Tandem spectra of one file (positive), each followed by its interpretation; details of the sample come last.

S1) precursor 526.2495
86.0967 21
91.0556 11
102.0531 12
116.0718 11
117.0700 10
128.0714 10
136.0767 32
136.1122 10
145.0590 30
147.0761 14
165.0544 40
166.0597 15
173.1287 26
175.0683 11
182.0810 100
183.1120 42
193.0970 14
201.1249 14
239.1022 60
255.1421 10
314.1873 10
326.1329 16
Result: By mass alone: 136.1122 C9H14N+, 136.0767 C8H10NO+, 117.0700 C9H9+, 116.0718 C5H10NO2+, 86.0967 C5H12N+. Often a marker: 136.0767 (tyrosine immonium), 86.0967 (leucine or isoleucine immonium); isomers are possible. tR 1.7 min.

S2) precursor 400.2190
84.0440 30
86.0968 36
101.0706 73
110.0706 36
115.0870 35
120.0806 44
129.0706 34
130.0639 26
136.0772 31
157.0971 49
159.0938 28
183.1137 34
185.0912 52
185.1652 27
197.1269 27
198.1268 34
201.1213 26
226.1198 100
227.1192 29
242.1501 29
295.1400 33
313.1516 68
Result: By mass alone: 129.0706 C10H9+, 120.0806 C8H10N+, 115.0870 C5H11N2O+, 101.0706 C4H9N2O+, 86.0968 C5H12N+. Often a marker: 120.0806 (phenylalanine immonium), 86.0968 (leucine or isoleucine immonium); isomers are possible. tR 1.9 min.

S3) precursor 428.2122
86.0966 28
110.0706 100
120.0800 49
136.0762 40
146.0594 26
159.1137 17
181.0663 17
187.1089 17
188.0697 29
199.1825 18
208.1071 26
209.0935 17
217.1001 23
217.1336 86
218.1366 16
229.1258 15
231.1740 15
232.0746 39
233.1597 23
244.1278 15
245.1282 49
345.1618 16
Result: By mass alone: 86.0966 C5H12N+. Often a marker: 86.0966 (leucine or isoleucine immonium); isomers are possible. tR 2.0 min.

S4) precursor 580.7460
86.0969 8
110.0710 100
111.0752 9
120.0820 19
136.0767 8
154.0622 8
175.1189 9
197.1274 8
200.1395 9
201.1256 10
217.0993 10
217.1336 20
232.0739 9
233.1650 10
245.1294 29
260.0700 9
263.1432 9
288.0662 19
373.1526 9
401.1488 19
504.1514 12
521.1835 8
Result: By mass alone: 136.0767 C8H10NO+, 120.0820 C8H10N+, 86.0969 C5H12N+. Often a marker: 120.0820 (phenylalanine immonium); isomers are possible. tR 2.0 min.

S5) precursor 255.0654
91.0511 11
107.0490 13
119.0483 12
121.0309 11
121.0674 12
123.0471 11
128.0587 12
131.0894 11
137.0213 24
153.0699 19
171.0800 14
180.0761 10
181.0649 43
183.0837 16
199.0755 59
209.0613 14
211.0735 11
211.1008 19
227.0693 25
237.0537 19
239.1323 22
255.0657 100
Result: Ion formula C15H11O4+; adduct and structure open. tR 2.3 min.

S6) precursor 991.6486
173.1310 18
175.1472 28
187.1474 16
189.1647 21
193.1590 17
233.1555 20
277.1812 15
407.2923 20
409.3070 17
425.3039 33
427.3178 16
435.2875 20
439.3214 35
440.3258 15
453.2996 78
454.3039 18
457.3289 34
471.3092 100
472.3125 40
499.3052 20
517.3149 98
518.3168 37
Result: Unknown. tR 2.7 min.

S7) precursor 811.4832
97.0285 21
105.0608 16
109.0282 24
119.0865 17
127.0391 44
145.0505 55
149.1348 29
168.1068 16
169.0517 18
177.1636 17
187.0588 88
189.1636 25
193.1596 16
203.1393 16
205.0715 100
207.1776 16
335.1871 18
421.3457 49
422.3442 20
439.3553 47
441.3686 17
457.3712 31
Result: C43H71O14+; most likely C43H70O14 as [M+H]+. No structure assigned. Likely class: Prenol lipids. tR 2.7 min.
Peak assignments: m/z 457.3712 C30H49O3+ | m/z 439.3553 C30H47O2+ | m/z 421.3457 C30H45O+ | m/z 335.1871 C19H27O5+ | m/z 205.0715 C8H13O6+ | m/z 193.1596 C13H21O+ | m/z 189.1636 C14H21+ | m/z 187.0588 C8H11O5+ | m/z 177.1636 C13H21+ | m/z 145.0505 C6H9O4+ | m/z 127.0391 C6H7O3+ | m/z 119.0865 C9H11+ | m/z 109.0282 C6H5O2+ | m/z 97.0285 C5H5O2+

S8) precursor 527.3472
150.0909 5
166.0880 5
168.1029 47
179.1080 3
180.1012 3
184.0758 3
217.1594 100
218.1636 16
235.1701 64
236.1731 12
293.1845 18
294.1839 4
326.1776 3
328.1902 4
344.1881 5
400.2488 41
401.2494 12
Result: Formula candidates: C31H47N2O5+, score 0.22. tR 3.1 min.

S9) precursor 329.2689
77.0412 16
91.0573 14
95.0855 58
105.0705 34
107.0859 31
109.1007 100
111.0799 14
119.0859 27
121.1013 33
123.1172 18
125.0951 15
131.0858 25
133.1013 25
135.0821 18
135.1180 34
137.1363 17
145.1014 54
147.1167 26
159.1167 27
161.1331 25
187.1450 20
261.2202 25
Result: A weak lead: FA 18:1;O2 methyl ester, C19H36O4, [M+H]+. tR 3.7 min.
Peak assignments: m/z 261.2202 C18H29O+ (loss of CH8O3) | m/z 161.1331 C12H17+ (loss of C7H20O4) | m/z 159.1167 C12H15+ (loss of C7H22O4) | m/z 147.1167 C11H15+ (loss of C8H22O4) | m/z 145.1014 C11H13+ (loss of C8H24O4) | m/z 135.1180 C10H15+ (loss of C9H22O4) | m/z 133.1013 C10H13+ (loss of C9H24O4) | m/z 131.0858 C10H11+ (loss of C9H26O4) | m/z 125.0951 C8H13O+ | m/z 123.1172 C9H15+ | m/z 121.1013 C9H13+ | m/z 119.0859 C9H11+ | m/z 111.0799 C7H11O+ | m/z 109.1007 C8H13+ | m/z 107.0859 C8H11+ | m/z 105.0705 C8H9+ | m/z 95.0855 C7H11+

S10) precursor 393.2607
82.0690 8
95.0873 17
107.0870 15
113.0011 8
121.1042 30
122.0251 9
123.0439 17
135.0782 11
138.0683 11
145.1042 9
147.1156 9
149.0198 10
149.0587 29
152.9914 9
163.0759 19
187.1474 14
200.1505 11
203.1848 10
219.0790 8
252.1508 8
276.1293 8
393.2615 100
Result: By mass alone: 107.0870 C8H11+. tR 3.7 min.

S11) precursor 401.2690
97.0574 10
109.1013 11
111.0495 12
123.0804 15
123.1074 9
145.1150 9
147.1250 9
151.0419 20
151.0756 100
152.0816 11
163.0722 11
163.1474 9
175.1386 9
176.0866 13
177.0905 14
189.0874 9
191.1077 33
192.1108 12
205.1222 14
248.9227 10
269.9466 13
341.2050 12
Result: C25H37O4+; most likely C25H36O4 as [M+H]+. No structure assigned. tR 4.3 min.
Peak assignments: m/z 205.1222 C13H17O2+ (loss of C12H20O2) | m/z 191.1077 C12H15O2+ | m/z 177.0905 C11H13O2+ | m/z 163.1474 C12H19+ | m/z 151.0756 C9H11O2+ | m/z 123.0804 C8H11O+ | m/z 109.1013 C8H13+
Possible structures for C25H36O4 [M+H]+ (probability): 11'-carboxy-gamma-tocotrienol, CC(=CCCC1(C)CCc2cc(O)c(C)c(C)c2O1)CCC=C(C)CCC(=O)O (20%) | Lenabasum, CCCCCCC(C)(C)c1cc(O)c2c(c1)OC(C)(C)C1CC=C(C(=O)O)CC21 (20%) | not listed (60%)

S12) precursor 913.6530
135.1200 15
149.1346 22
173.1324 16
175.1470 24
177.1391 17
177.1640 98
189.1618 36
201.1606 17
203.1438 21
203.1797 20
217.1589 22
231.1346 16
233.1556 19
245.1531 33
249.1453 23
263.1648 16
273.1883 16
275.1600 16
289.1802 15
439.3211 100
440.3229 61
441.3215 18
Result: Ion formula probably C58H89O8+. tR 4.5 min.
Peak assignments: m/z 441.3215 C25H45O6+ | m/z 439.3211 C29H43O3+ | m/z 289.1802 C18H25O3+ | m/z 263.1648 C16H23O3+ | m/z 245.1531 C16H21O2+ | m/z 233.1556 C15H21O2+ | m/z 217.1589 C15H21O+ | m/z 203.1797 C15H23+ | m/z 203.1438 C14H19O+ | m/z 177.1640 C13H21+ | m/z 175.1470 C13H19+ | m/z 173.1324 C13H17+

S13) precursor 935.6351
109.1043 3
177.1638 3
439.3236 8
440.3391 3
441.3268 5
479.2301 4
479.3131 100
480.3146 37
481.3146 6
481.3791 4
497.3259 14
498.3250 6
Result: Ion formula probably C58H88NaO8+. tR 4.5 min.

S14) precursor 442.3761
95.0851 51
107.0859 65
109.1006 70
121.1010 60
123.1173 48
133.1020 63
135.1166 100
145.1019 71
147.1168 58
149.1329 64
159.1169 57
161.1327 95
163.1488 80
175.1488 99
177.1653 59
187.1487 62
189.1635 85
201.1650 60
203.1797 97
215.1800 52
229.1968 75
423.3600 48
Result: Ion formula probably C30H49O2+. The selected precursor is its M+1 isotope peak. tR 4.8 min.

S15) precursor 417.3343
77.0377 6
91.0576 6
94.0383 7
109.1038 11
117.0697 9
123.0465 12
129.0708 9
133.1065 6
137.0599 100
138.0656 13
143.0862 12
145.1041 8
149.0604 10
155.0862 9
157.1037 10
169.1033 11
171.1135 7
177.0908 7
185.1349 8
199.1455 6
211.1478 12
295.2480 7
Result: Ion formula C27H45O3+; adduct and structure open. This scan alone may not settle the call. tR 4.8 min.
Peak assignments: m/z 211.1478 C16H19+ | m/z 177.0908 C11H13O2+ | m/z 155.0862 C12H11+ | m/z 149.0604 C9H9O2+ | m/z 143.0862 C11H11+ | m/z 137.0599 C8H9O2+ | m/z 129.0708 C10H9+ | m/z 117.0697 C9H9+ | m/z 77.0377 C6H5+
Possible structures for C27H44O3 [M+H]+ (probability): Calcitriol, C=C1C(=CC=C2CCCC3(C)C2CCC3C(C)CCCC(C)(C)O)CC(O)CC1O (41%) | Tacalcitol, C=C1C(=CC=C2CCCC3(C)C2CCC3C(C)CCC(O)C(C)C)CC(O)CC1O (18%) | not listed (41%)

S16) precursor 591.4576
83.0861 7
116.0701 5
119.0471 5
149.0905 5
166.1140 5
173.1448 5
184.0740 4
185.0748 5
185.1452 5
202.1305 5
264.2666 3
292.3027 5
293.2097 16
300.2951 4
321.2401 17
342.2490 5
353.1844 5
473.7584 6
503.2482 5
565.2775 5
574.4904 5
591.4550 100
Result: By mass alone: 116.0701 C5H10NO2+, 83.0861 C6H11+. tR 5.9 min.

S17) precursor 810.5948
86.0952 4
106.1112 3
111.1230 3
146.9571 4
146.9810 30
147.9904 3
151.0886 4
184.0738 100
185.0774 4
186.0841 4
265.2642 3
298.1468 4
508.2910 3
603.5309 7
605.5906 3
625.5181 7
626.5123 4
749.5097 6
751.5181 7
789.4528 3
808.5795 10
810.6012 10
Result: C46H85NO8P+; most likely C46H84NO8P as [M+H]+. No structure assigned. tR 7.0 min.
Peak assignments: m/z 810.6012 C46H85NO8P+ (precursor) | m/z 184.0738 C5H15NO4P+ | m/z 86.0952 C5H12N+

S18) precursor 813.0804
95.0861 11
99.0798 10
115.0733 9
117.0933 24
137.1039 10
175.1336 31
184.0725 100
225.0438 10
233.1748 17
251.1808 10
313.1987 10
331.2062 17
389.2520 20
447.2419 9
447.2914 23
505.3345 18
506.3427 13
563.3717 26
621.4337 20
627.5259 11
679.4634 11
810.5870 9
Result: By mass alone: 95.0861 C7H11+. tR 7.2 min.

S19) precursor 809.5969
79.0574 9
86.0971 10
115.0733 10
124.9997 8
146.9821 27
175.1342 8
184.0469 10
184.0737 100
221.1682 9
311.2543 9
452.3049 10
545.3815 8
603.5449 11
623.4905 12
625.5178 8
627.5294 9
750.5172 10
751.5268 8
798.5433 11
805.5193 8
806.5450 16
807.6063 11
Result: By mass alone: 86.0971 C5H12N+. tR 7.4 min.

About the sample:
Species: Mus musculus
MS platform: impact
Genotype: ApoE knockout
Material: feces
Data set: ApoE-Knockout Mice Hypoxia Antibiotics
Keywords: Fecal, Mouse, Hypoxia
